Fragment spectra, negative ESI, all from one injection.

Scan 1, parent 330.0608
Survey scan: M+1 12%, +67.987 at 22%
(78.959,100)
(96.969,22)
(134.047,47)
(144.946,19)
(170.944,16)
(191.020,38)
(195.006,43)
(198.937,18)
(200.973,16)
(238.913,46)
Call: By mass alone: 134.047 C5H4N5-. Commonly read as 134.047 (deprotonated adenine), though other structures fit. Formula: undetermined. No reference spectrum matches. Retention 2.8 min. Energy setting: 30.

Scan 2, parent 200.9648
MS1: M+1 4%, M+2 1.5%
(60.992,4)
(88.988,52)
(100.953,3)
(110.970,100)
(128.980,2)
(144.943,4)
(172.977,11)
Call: Likely inorganic or metal-containing ion. Retention 2.8 min. Energy setting: 30.

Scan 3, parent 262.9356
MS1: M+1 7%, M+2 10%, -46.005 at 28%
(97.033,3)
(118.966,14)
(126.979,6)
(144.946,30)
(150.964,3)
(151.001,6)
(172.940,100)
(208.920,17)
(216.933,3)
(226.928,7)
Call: Likely inorganic or metal-containing ion. Retention 2.8 min. Energy setting: 30.

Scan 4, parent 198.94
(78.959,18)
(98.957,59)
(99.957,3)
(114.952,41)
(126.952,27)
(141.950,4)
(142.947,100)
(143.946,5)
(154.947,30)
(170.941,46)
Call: Likely inorganic or metal-containing ion. Retention 2.8 min. Energy setting: 30.

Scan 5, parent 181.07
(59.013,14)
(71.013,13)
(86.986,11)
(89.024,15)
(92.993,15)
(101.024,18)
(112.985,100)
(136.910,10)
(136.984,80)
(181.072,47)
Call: By mass alone: 89.024 C3H5O3-. Formula: undetermined. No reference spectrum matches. The spectrum may be mixed. Retention 2.8 min. Energy setting: 30.

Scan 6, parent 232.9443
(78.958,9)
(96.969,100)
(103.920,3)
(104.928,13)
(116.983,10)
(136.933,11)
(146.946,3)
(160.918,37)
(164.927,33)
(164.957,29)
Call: Likely inorganic or metal-containing ion. The spectrum may be mixed. Retention 2.8 min. Energy setting: 30.

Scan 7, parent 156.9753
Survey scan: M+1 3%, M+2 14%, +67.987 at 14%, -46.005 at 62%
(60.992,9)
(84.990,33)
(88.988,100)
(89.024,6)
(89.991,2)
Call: Reads as magnesium adduct ion (MgC5H2O3Na-). Retention 2.8 min. Energy setting: 30.

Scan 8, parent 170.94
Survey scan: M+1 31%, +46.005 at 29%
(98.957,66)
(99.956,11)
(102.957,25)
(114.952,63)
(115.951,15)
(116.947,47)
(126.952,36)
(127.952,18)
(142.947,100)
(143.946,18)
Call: Likely inorganic or metal-containing ion. Retention 2.8 min. Energy setting: 30.

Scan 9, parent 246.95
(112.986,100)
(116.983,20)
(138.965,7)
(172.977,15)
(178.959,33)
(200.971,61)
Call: Likely inorganic or metal-containing ion. Retention 2.9 min. Energy setting: 30.

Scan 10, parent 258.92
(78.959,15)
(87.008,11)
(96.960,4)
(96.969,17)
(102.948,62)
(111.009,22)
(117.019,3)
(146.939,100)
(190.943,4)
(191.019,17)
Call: Likely inorganic or metal-containing ion. Retention 2.9 min. Energy setting: 30.

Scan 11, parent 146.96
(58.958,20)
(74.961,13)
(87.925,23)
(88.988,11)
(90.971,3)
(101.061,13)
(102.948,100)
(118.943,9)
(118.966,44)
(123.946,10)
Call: Likely inorganic or metal-containing ion. The spectrum may be mixed. Retention 2.9 min. Energy setting: 30.

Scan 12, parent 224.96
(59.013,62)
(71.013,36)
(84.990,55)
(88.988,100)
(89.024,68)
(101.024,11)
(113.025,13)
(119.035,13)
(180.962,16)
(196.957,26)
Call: Formula: undetermined. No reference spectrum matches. The spectrum may be mixed. Retention 3.0 min. Energy setting: 30.

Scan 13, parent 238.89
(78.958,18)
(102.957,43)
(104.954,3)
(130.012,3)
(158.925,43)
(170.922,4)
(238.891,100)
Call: Likely inorganic or metal-containing ion. Retention 3.0 min. Energy setting: 30.

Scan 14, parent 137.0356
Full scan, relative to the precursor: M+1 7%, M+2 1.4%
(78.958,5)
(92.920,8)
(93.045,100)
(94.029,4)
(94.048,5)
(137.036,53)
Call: By mass alone: 93.045 C5H5N2-. Formula: undetermined. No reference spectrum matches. Retention 3.0 min. Energy setting: 30.

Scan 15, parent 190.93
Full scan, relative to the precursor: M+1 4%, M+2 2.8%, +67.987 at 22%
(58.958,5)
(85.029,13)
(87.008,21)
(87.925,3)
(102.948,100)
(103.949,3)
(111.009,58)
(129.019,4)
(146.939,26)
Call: Likely inorganic or metal-containing ion. Retention 3.0 min. Energy setting: 30.

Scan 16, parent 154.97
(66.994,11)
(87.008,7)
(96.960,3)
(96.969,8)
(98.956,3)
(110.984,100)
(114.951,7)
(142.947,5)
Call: Likely inorganic or metal-containing ion. Retention 3.0 min. Energy setting: 30.

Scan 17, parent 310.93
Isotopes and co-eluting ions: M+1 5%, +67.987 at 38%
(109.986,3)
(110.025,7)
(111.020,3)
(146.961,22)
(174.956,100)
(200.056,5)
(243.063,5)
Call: Likely inorganic or metal-containing ion. Retention 3.0 min. Energy setting: 30.

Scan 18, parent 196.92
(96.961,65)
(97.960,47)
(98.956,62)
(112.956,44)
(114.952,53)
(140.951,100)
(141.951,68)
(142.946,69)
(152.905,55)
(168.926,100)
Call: Likely inorganic or metal-containing ion. The spectrum may be mixed. Retention 3.0 min. Energy setting: 30.

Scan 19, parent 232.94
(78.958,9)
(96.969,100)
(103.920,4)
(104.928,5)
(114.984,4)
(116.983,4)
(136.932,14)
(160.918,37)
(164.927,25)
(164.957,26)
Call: Likely inorganic or metal-containing ion. Retention 3.0 min. Energy setting: 30.

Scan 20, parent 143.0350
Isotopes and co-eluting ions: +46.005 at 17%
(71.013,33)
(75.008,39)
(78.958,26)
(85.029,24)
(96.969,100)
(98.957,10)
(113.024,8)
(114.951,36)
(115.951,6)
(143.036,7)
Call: By mass alone: 113.024 C5H5O3-, 85.029 C4H5O2-. Formula: undetermined. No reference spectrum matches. Retention 3.0 min. Energy setting: 30.

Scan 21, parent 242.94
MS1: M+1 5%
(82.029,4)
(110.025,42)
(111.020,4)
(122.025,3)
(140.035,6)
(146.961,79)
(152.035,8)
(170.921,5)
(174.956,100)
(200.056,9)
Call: Likely inorganic or metal-containing ion. Retention 3.0 min. Energy setting: 30.

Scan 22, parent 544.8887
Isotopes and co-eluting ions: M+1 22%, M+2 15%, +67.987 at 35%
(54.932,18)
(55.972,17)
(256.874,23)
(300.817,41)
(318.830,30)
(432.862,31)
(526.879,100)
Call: Likely inorganic or metal-containing ion. Retention 3.0 min. Energy setting: 30.

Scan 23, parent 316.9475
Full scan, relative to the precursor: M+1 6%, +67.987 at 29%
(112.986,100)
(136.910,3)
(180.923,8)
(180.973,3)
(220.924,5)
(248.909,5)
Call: Likely inorganic or metal-containing ion. Retention 3.1 min. Energy setting: 30.

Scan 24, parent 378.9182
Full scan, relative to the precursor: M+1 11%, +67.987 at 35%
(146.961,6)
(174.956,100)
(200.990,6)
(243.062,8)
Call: Likely inorganic or metal-containing ion. Retention 3.1 min. Energy setting: 30.

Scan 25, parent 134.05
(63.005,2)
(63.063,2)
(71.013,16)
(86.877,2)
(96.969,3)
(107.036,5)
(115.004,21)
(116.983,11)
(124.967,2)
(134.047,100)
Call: Formula: undetermined. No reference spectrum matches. Retention 3.1 min. Energy setting: 30.

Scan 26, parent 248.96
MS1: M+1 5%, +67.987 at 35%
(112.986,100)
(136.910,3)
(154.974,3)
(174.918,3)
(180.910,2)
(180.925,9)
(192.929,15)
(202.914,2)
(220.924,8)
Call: Likely inorganic or metal-containing ion. Retention 3.1 min. Energy setting: 30.

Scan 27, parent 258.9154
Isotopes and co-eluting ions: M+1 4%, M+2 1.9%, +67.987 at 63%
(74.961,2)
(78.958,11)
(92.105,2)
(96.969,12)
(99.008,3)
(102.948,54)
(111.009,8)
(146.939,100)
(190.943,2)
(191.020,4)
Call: Likely inorganic or metal-containing ion. Retention 3.1 min. Energy setting: 30.

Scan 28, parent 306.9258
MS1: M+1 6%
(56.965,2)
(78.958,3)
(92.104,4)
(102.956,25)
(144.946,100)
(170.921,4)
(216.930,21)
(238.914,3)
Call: Likely inorganic or metal-containing ion. Retention 3.1 min. Energy setting: 30.

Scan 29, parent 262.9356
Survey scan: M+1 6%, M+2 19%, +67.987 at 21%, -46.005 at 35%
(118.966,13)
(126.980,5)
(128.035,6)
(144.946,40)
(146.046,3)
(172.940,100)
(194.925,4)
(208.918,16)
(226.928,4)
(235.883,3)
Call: Likely inorganic or metal-containing ion. Retention 3.1 min. Energy setting: 30.

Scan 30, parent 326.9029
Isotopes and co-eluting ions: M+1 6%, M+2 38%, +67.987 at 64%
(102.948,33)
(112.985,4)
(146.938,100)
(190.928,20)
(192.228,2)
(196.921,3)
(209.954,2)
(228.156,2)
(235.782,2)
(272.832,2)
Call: Likely inorganic or metal-containing ion. Retention 3.1 min. Energy setting: 30.

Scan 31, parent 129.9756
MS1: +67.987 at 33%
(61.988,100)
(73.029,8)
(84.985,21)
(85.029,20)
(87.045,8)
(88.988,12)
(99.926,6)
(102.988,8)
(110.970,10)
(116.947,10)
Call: Likely inorganic or metal-containing ion. Retention 3.1 min. Energy setting: 30.

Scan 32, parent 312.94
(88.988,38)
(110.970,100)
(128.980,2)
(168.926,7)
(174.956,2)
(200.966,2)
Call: Likely inorganic or metal-containing ion. Retention 3.2 min. Energy setting: 30.

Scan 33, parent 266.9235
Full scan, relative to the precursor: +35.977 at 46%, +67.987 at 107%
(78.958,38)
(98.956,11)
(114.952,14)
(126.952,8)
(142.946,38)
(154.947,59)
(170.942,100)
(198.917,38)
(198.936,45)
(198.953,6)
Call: Likely inorganic or metal-containing ion. Retention 3.2 min. Energy setting: 30.

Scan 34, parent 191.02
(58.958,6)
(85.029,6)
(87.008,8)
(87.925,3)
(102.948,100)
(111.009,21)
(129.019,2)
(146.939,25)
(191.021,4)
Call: By mass alone: 111.009 C5H3O3-, 87.008 C3H3O3-, 85.029 C4H5O2-. Formula: undetermined. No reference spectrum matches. The spectrum may be mixed. Retention 3.2 min. Energy setting: 30.

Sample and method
Organism: Zea mays
Mass spectrometer: Thermo Q Exactive Orbitrap
Preparation in this study: Reversed phase LC on ACE Excel 2 C18-PFP column (100 x 2.1 mm, 2 um), Thermo Q Exactive Orbitrap, positive and negative mode.
Method: negative mode
Treatment: control temperature (normal day / normal night)
Time: 16 days after pollination
Material: Maize kernel
This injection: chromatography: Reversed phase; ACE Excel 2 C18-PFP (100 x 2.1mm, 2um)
Project: 2014 Biotron Experiment Metabolites
